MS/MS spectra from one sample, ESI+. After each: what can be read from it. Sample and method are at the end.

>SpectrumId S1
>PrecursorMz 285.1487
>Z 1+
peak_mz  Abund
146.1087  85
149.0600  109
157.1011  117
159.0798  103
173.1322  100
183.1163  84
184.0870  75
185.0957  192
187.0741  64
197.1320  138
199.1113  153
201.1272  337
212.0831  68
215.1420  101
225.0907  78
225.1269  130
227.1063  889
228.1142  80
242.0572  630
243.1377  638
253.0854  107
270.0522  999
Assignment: Best ion formula, uncertain: C18H21O3+. Confidence 0.77. Elutes at 609 s.
Peak assignments: 149.0600 = C9H9O2+; 157.1011 = C12H13+; 159.0798 = C11H11O+; 173.1322 = C13H17+; 183.1163 = C14H15+; 185.0957 = C13H13O+; 187.0741 = C12H11O2+ (C6H10O lost); 197.1320 = C15H17+ (C3H4O3 lost); 199.1113 = C14H15O+ (C4H6O2 lost); 201.1272 = C14H17O+ (C4H4O2 lost); 215.1420 = C15H19O+ (C3H2O2 lost); 225.0907 = C15H13O2+ (C3H8O lost); 225.1269 = C16H17O+ (C2H4O2 lost); 227.1063 = C15H15O2+ (C3H6O lost); 243.1377 = C16H19O2+ (C2H2O lost)

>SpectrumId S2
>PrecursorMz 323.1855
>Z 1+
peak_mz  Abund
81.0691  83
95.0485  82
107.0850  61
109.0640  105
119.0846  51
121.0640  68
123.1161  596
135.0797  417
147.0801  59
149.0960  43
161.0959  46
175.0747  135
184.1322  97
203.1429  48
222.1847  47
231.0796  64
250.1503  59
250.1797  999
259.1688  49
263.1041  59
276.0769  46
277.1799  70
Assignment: Best ion formula, uncertain: C18H27O5+. This ion alone may not settle the call. Confidence 0.82. Elutes at 683 s.
Peak assignments: 81.0691 = C6H9+; 95.0485 = C6H7O+; 107.0850 = C8H11+; 109.0640 = C7H9O+; 119.0846 = C9H11+; 121.0640 = C8H9O+; 123.1161 = C9H15+; 135.0797 = C9H11O+; 147.0801 = C10H11O+; 149.0960 = C10H13O+; 161.0959 = C11H13O+; 175.0747 = C11H11O2+; 203.1429 = C14H19O+; 259.1688 = C17H23O2+ (CH2O2 + H2O lost)

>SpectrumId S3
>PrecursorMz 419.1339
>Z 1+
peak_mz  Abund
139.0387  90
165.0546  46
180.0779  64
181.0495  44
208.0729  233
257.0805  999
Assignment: Ion C21H23O9+, likely [M+H]+ of C21H22O9; structure open. Confidence 0.84. Elutes at 550 s.
Peak assignments: 139.0387 = C7H7O3+; 165.0546 = C9H9O3+; 181.0495 = C9H9O4+; 208.0729 = C11H12O4+•; 257.0805 = C15H13O4+

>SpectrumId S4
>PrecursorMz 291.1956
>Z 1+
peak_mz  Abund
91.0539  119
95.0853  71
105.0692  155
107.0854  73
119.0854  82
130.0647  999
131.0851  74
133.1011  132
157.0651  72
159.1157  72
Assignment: Composition C18H27O3+; not identified further. Some main peaks are unassigned, so the spectrum may be mixed. Elutes at 549 s.

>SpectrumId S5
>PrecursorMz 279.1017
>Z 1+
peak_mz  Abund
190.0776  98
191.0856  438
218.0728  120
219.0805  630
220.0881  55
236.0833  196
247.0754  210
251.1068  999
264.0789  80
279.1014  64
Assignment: Composition C18H15O3+; not identified further. Confidence 1.00. Elutes at 594 s.
Peak assignments: 191.0856 = C15H11+ (C3H4O3 lost); 218.0728 = C16H10O+•; 219.0805 = C16H11O+ (C2H4O2 lost); 236.0833 = C16H12O2+•; 247.0754 = C17H11O2+ (CH4O lost); 279.1014 = precursor

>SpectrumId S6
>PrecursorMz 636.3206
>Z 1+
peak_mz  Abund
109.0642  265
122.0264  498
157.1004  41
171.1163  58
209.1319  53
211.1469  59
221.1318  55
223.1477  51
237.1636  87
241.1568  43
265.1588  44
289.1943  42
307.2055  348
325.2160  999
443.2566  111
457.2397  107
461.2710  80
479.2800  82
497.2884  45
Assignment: Ion C33H50NO9S+, likely [M+H]+ of C33H49NO9S; structure open. Confidence 0.71. Elutes at 630 s.
Peak assignments: 109.0642 = C7H9O+; 122.0264 = C3H8NO2S+; 157.1004 = C12H13+; 171.1163 = C13H15+; 209.1319 = C16H17+; 211.1469 = C16H19+; 221.1318 = C17H17+; 223.1477 = C17H19+; 237.1636 = C18H21+; 289.1943 = C22H25+; 307.2055 = C22H27O+; 325.2160 = C22H29O2+; 443.2566 = C30H35O3+; 457.2397 = C27H37O4S+; 461.2710 = C27H41O4S+; 479.2800 = C27H43O5S+; 497.2884 = C30H41O6+

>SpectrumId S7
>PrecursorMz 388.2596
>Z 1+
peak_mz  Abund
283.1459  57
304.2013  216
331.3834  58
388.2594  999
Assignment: Best ion formula, uncertain: C22H34N3O3+. Confidence 0.54. Elutes at 792 s.
Peak assignments: 304.2013 = C17H26N3O2+ (C5H8O lost); 388.2594 = precursor

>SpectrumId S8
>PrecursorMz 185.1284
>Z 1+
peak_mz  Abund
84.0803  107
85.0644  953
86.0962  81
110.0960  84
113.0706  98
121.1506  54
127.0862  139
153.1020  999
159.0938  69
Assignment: Ion C9H17N2O2+, likely [M+H]+ of C9H16N2O2; structure open. Confidence 0.76. Elutes at 529 s.
Chance of each structure for C9H16N2O2 [M+H]+: 1-(3-methoxycyclobutyl)-1,3-diazinan-2-one, COC1CC(N2CCCNC2=O)C1 (0.39); none of these (0.61)
Peak assignments: 84.0803 = C5H10N+; 85.0644 = C5H9O+; 86.0962 = C5H12N+ (C4H5NO2 lost); 110.0960 = C7H12N+ (C2H5NO2 lost); 113.0706 = C5H9N2O+ (C4H8O lost); 127.0862 = C6H11N2O+ (C3H6O lost); 153.1020 = C8H13N2O+ (CH4O lost)

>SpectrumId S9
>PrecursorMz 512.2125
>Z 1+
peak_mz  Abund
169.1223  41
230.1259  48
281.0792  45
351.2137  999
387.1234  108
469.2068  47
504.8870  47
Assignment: Composition C24H34NO11+; not identified further. A better scan would help confirm this. Elutes at 681 s.

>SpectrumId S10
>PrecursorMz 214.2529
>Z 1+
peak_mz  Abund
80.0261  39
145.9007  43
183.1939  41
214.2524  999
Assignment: Best ion formula, uncertain: C14H32N+. Elutes at 775 s.

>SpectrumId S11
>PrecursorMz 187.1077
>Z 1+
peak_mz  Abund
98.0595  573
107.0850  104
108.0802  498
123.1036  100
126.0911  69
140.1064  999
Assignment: Ion C8H15N2O3+, likely [M+H]+ of C8H14N2O3; structure open. Elutes at 764 s.

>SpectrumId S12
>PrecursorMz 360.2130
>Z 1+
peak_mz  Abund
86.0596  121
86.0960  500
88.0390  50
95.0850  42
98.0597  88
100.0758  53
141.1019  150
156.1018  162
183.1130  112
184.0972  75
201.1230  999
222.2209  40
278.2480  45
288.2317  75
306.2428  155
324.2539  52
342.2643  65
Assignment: [M+H]+ of C16H29N3O6; a weak lead is Asp-Leu-Ile, CCC(C)C(NC(=O)C(CC(C)C)NC(=O)C(N)CC(=O)O)C(=O)O or something close to it. Class: Polypeptides. Confidence 0.51. Elutes at 540 s.
Chance of each structure for C16H29N3O6 [M+H]+: Asp-Ile-Ile, CCC(C)C(NC(=O)C(NC(=O)C(N)CC(=O)O)C(C)CC)C(=O)O (0.11); Asp-Leu-Ile, CCC(C)C(NC(=O)C(CC(C)C)NC(=O)C(N)CC(=O)O)C(=O)O (0.08); Asp-Leu-Leu, CC(C)CC(NC(=O)C(CC(C)C)NC(=O)C(N)CC(=O)O)C(=O)O (0.07); Asp-Ile-Leu, CCC(C)C(NC(=O)C(N)CC(=O)O)C(=O)NC(CC(C)C)C(=O)O (0.07); none of these (0.67)
Peak assignments: 86.0596 = C4H8NO+; 86.0960 = C5H12N+; 88.0390 = C3H6NO2+; 95.0850 = C7H11+; 98.0597 = C5H8NO+; 100.0758 = C5H10NO+; 141.1019 = C7H13N2O+; 156.1018 = C8H14NO2+; 183.1130 = C9H15N2O2+; 201.1230 = C9H17N2O3+; 222.2209 = C15H28N+

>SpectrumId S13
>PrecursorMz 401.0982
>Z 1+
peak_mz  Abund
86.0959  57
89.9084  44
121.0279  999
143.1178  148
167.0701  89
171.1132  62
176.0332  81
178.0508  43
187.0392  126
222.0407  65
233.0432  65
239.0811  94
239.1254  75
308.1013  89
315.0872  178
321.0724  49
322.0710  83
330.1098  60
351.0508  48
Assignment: Low-mass fragments fit 167.0701 C9H11O3+, 143.1178 C7H15N2O+, 86.0959 C5H12N+. Elutes at 555 s.

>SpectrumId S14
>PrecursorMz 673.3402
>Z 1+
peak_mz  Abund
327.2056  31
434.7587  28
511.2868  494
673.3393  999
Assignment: Best ion formula, uncertain: C31H54NaO14+. Confidence 0.83. Elutes at 814 s.
Peak assignments: 511.2868 = C25H44NaO9+; 673.3393 = precursor

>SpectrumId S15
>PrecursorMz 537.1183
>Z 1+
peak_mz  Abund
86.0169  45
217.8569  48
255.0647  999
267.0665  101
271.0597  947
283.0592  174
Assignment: Tentative formulas, best first: C31H21O9+ (score 0.68, explains 76%). Assuming C31H21O9+: assigned ions: 283.0592 C16H11O5+, 271.0597 C15H11O5+, 255.0647 C15H11O4+. Elutes at 737 s.

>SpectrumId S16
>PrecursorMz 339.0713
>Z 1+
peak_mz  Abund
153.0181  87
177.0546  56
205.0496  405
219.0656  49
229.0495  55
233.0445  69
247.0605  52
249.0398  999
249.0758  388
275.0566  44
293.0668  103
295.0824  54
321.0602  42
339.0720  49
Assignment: Ion C15H15O9+, likely [M+H]+ of C15H14O9; structure open. Elutes at 528 s.

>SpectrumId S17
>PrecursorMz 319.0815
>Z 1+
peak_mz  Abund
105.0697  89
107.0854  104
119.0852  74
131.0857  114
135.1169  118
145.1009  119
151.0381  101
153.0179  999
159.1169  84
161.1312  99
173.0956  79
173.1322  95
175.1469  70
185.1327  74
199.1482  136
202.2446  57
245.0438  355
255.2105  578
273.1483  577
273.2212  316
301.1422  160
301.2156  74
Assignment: Ion C16H15O7+, likely [M+H]+ of C16H14O7; structure open. Elutes at 588 s.

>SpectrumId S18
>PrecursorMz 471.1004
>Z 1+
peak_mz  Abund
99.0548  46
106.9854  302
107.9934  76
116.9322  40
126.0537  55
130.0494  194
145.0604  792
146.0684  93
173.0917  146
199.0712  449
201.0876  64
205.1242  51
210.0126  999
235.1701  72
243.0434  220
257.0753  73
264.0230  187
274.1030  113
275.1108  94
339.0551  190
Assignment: Tentative formulas, best first: C18H23N4O7S2+ (score 0.15, explains 88%). Low-mass fragments fit 173.0917 C7H13N2O3+, 145.0604 C5H9N2O3+, 130.0494 C5H8NO3+. Elutes at 514 s.

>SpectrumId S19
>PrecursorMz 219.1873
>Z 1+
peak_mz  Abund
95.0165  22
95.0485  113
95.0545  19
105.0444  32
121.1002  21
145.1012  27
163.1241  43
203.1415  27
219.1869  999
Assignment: Precursor loses C4H8 to 163.1241. Low-mass fragments fit 105.0444 C6H5N2+. Elutes at 816 s.

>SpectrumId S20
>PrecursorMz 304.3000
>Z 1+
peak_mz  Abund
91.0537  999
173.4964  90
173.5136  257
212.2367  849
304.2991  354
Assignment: [M]+ of C21H38N: Benzododecinium, CCCCCCCCCCCC[N+](C)(C)Cc1ccccc1, or an isomer much like it. Confidence 0.97. Elutes at 840 s.
Chance of each structure for C21H38N [M]+: Benzododecinium, CCCCCCCCCCCC[N+](C)(C)Cc1ccccc1 (0.97); none of these (0.03)
Peak assignments: 91.0537 = C7H7+; 212.2367 = C14H30N+ (C7H8 lost); 304.2991 = precursor

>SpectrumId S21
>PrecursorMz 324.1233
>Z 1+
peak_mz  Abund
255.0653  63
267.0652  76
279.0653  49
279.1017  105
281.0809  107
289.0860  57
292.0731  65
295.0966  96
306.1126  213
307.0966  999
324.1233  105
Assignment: Composition C19H18NO4+; not identified further. Elutes at 525 s.

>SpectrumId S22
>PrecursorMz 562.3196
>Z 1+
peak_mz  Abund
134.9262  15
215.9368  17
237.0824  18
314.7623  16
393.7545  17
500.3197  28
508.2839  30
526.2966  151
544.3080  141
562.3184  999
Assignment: Precursor loses H2O to 544.3080, 2 H2O to 526.2966. Elutes at 674 s.

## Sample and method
MS platform: Orbitrap Fusion
Sample metadata: run type: pooled QC; method: HSS T3 reversed-phase LC, positive ESI, Orbitrap Fusion
Study: Sorghum Root Metabolomics
